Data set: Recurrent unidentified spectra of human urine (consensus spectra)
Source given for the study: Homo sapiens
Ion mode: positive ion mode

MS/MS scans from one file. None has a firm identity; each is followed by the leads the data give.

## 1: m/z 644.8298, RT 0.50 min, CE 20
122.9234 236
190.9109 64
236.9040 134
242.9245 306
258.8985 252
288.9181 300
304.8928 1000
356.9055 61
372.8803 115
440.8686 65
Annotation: Likely inorganic or metal-containing ion.

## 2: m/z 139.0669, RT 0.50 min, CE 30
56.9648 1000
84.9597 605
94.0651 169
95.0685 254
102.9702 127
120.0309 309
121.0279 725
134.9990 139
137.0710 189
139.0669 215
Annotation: Probably not a sample metabolite as such: calcium adduct ion, CaC6H13N+.

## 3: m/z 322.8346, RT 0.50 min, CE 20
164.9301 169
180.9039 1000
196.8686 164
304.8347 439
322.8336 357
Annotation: Likely inorganic or metal-containing ion.
